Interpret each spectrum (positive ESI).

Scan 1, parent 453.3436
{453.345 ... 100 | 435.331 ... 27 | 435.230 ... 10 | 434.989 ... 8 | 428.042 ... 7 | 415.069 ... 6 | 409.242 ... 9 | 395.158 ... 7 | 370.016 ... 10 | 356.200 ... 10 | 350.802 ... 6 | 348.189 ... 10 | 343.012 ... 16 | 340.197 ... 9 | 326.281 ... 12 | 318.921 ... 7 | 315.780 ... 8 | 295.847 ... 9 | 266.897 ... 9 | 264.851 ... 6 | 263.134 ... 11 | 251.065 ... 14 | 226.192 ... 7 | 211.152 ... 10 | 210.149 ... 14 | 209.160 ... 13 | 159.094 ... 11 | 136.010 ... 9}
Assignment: Composition C24H45N4O4+; not identified further. A better scan would help confirm this. RT = 161 s

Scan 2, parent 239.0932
{239.092 ... 100 (C12H15O5+ precursor) | 237.158 ... 4 | 222.082 ... 3 | 221.078 ... 16 (C12H13O4+ loss of H2O) | 195.180 ... 3 | 194.084 ... 9 | 193.114 ... 6 | 193.086 ... 58 (C11H13O3+ loss of CH2O2) | 193.018 ... 3 | 180.072 ... 8 | 179.072 ... 43 (C10H11O3+ loss of C2H4O2) | 179.045 ... 3 | 176.079 ... 4 | 175.072 ... 2 | 165.053 ... 6 (C9H9O3+ loss of C3H6O2) | 149.064 ... 3 | 147.085 ... 2 | 140.015 ... 3 | 134.068 ... 3 | 119.088 ... 2 | 109.910 ... 3 | 101.021 ... 3}
Assignment: C12H15O5+; most likely C12H14O5 as [M+H]+. No structure assigned. A better scan would help confirm this. (p = 0.91). RT = 162 s.
Ranked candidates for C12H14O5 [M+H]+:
  3-carboxy-4-methyl-5-propylene-2-furanpropanoic acid, CC=Cc1oc(CCC(=O)O)c(C(=O)O)c1C 32%
  3,4-dimethyl-5-carboxyethyl-2-furanacrylic acid, Cc1c(C=CC(=O)O)oc(CCC(=O)O)c1C 13%
  CC1=CC(=O)C(CC(=O)O)(CC(=O)O)C(C)=C1 3%
  CC1=CC=C(C)C(CC(=O)O)(CC(=O)O)C1=O 3%
  something else 49%

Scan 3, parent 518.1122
{518.112 ... 100 (C24H22ClFN3O7+ precursor) | 345.081 ... 3 | 344.077 ... 13 | 343.083 ... 6 | 342.081 ... 34 (C18H14ClFN3O+) | 326.065 ... 12 | 325.071 ... 12 | 324.068 ... 79 | 297.055 ... 5 | 296.043 ... 4}
Assignment: [M+H]+ of C24H21ClFN3O7; a weak lead is 1-hydroxymidazolam beta-glucuronide, O=C(O)C1OC(OCc2ncc3n2-c2ccc(Cl)cc2C(c2ccccc2F)=NC3)C(O)C(O)C1O or something close to it. Likely class: Benzodiazepines. (p = 0.64). RT = 169 s.
Ranked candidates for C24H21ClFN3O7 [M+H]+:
  1-hydroxymidazolam beta-glucuronide, O=C(O)C1OC(OCc2ncc3n2-c2ccc(Cl)cc2C(c2ccccc2F)=NC3)C(O)C(O)C1O 64%
  4-hydroxymidazolam beta-glucuronide, Cc1ncc2n1-c1ccc(Cl)cc1C(c1ccccc1F)=NC2OC1OC(C(=O)O)C(O)C(O)C1O 5%
  something else 31%

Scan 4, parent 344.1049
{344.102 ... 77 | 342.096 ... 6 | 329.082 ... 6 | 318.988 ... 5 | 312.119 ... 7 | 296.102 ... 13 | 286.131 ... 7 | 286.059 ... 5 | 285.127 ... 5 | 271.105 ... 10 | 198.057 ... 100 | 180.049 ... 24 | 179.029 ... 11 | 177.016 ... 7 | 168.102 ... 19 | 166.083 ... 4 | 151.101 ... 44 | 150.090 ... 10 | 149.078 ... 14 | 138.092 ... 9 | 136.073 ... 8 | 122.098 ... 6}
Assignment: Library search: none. Ranked ion formulas (unconfirmed): C17H18N3O3S+, score 0.19. Precursor loses CH4S to 296.102. Fragments with one fitting formula: 122.098 C8H12N+. RT = 170 s

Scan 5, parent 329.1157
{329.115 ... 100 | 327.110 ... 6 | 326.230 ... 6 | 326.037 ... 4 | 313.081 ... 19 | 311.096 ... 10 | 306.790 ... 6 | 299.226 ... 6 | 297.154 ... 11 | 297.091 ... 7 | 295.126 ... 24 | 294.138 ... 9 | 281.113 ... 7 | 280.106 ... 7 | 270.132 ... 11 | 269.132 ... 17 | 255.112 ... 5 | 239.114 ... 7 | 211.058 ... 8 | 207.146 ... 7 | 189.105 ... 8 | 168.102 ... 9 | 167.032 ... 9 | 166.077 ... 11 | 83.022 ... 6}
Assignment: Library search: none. Formula: undetermined. Precursor loses CH4O to 297.091, H2S to 295.126, CH4S to 281.113. Fragments with one fitting formula: 83.022 C3H3N2O+. RT = 171 s

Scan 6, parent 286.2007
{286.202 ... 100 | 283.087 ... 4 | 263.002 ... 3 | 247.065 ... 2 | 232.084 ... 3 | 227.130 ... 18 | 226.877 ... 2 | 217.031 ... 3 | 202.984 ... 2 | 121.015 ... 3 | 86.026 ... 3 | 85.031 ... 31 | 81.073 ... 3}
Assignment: Composition C15H28NO4+; not identified further. A better scan would help confirm this. RT = 172 s

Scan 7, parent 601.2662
{601.262 ... 100 (C33H37N4O7+ precursor) | 577.864 ... 6 | 538.989 ... 5 | 538.598 ... 5 | 508.000 ... 7 | 501.075 ... 11 | 482.735 ... 8 | 455.115 ... 10 (C27H19O7+) | 433.192 ... 6 | 427.169 ... 8 | 412.212 ... 7 | 411.146 ... 12 | 403.036 ... 6 | 393.133 ... 8 | 391.006 ... 5 | 353.137 ... 7 | 334.135 ... 9 (C23H16N3+) | 313.157 ... 5 | 303.132 ... 5 | 301.152 ... 21 | 301.121 ... 50 | 301.081 ... 8 | 300.150 ... 16 (C20H18N3+) | 299.136 ... 7 | 285.119 ... 20 (C11H17N4O5+) | 284.133 ... 6 | 273.908 ... 7 | 256.128 ... 22 (C11H18N3O4+) | 255.112 ... 12 | 244.119 ... 5 (C11H18NO5+) | 206.894 ... 8 | 191.123 ... 23 | 175.038 ... 7 (C10H7O3+)}
Assignment: C33H37N4O7+; most likely C33H36N4O7 as [M+H]+. No structure assigned. Likely class: Tetrapyrroles and derivatives. A better scan would help confirm this. (p = 0.87). RT = 172 s

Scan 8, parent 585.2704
{585.274 ... 100 (C33H37N4O6+ precursor) | 583.225 ... 2 | 569.249 ... 14 | 568.248 ... 12 (C33H34N3O6+ loss of NH3) | 550.235 ... 5 (C33H32N3O5+ loss of H2O + NH3) | 509.223 ... 2 (C30H29N4O4+ loss of C3H8O2) | 507.221 ... 2 (C27H31N4O6+ loss of C6H6) | 500.515 ... 4 | 489.999 ... 3 | 464.205 ... 3 (C27H30NO6+) | 462.224 ... 4 (C28H32NO5+) | 457.192 ... 5 | 435.202 ... 3 | 431.164 ... 3 | 408.903 ... 2 | 402.905 ... 3 | 402.243 ... 3 | 352.165 ... 3 | 333.072 ... 4 | 300.139 ... 3 | 299.136 ... 36 | 287.138 ... 8 | 286.122 ... 4 (C20H16NO+) | 285.830 ... 3 | 285.125 ... 22 | 281.126 ... 4 | 271.112 ... 3 (C20H15O+) | 264.106 ... 3 | 254.130 ... 3 (C15H16N3O+) | 251.117 ... 3 (C16H15N2O+) | 226.087 ... 2 (C14H12NO2+) | 225.102 ... 5 (C14H13N2O+) | 211.087 ... 4 (C13H11N2O+) | 189.098 ... 3 (C6H13N4O3+) | 188.918 ... 3 | 174.088 ... 3 (C6H12N3O3+)}
Assignment: Best ion formula, uncertain: C33H37N4O6+. Likely class: Tetrapyrroles and derivatives. (p = 0.84). RT = 174 s.
Ranked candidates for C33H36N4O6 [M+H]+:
  C=CC1=C(C)C(=O)NC1=Cc1[nH]c(Cc2[nH]c(C=C3NC(=O)C(C)=C3C=C)c(C)c2CCC(=O)O)c(CCC(=O)O)c1C 11%
  C=Cc1c(Cc2[nH]c(C=C3NC(=O)C(C)=C3CCC(=O)O)c(C)c2C=C)[nH]c(C=C2NC(=O)C(C)=C2CCC(=O)O)c1C 6%
  C=Cc1c(Cc2[nH]c(C=C3NC(=O)C(CCC(=O)O)=C3C)c(C)c2C=C)[nH]c(C=C2NC(=O)C(CCC(=O)O)=C2C)c1C 4%
  something else 79%

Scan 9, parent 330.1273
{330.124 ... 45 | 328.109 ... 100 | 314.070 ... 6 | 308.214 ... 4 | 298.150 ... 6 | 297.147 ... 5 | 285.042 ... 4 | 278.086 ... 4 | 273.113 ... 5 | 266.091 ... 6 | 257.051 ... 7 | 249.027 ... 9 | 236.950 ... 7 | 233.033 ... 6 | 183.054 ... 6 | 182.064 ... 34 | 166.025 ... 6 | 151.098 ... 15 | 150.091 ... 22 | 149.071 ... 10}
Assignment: Likely Ufiprazole, COc1ccc2nc(SCc3ncc(C)c(OC)c3C)[nH]c2c1 (C17H19N3O2S, [M+H]+). RT = 174 s

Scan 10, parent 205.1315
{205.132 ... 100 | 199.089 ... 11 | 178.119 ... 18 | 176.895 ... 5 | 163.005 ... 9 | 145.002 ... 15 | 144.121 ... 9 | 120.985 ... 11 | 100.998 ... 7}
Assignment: Composition C10H18N2NaO+; not identified further. A better scan would help confirm this. RT = 180 s

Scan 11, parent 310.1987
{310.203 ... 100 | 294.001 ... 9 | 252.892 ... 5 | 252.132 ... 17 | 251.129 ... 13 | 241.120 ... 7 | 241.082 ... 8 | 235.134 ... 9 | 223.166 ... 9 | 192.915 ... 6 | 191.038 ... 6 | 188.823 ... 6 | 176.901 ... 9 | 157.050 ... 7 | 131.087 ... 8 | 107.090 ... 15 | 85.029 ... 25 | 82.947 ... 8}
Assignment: Composition C17H28NO4+; not identified further. A better scan would help confirm this. RT = 185 s

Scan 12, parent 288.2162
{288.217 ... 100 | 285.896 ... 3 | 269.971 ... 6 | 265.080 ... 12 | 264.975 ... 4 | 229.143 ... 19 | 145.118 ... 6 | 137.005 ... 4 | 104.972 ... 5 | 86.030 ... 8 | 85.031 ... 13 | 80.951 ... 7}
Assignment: Composition C15H30NO4+; not identified further. RT = 186 s

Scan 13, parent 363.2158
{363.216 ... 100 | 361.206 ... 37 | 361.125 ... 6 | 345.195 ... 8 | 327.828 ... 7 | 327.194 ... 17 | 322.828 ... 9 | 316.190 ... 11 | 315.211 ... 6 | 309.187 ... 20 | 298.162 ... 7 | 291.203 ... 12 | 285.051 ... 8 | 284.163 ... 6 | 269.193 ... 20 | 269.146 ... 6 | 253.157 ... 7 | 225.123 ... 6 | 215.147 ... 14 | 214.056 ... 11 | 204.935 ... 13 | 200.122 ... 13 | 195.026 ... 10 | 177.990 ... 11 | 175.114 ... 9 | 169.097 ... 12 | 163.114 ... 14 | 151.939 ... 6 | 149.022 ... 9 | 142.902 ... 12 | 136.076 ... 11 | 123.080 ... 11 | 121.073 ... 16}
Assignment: Composition C21H31O5+; not identified further. A better scan would help confirm this. RT = 188 s

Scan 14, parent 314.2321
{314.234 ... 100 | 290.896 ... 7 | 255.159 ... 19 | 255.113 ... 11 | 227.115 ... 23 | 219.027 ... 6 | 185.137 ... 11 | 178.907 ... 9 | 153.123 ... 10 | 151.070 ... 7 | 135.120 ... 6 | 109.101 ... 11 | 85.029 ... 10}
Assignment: Composition C17H32NO4+; not identified further. A better scan would help confirm this. RT = 201 s

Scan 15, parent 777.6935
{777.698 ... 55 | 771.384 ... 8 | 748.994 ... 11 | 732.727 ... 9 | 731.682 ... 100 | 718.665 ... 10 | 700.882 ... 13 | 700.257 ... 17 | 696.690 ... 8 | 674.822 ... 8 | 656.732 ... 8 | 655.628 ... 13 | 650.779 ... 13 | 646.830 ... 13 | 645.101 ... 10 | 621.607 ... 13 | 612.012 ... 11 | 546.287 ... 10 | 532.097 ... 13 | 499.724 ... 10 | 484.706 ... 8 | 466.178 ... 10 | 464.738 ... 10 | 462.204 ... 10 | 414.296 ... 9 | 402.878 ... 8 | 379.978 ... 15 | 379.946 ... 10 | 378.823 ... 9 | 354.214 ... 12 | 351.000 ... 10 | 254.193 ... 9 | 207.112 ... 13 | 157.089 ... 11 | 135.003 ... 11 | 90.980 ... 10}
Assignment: Composition C47H94NaO6+; not identified further. A better scan would help confirm this. RT = 202 s

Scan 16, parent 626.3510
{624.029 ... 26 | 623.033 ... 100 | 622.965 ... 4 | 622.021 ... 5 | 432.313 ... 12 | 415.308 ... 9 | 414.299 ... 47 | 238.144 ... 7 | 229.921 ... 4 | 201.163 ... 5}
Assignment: C32H52NO11+; most likely C32H51NO11 as [M+H]+. No structure assigned. Much of the strong signal is not assigned to this ion. RT = 203 s

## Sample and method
Source: Homo sapiens
Instrument: maXis
Preparation in this study: Blood plasma untargeted LC-MS/MS on a maXis qTOF, positive mode.
Time: 120 min after dosing
Treatment: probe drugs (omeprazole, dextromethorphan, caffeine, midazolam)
Method: LC-MS/MS positive mode maXis
Clinical group: after antibiotics
Material: blood plasma
Dataset: INN - Drug Metabolism Blood
Accession: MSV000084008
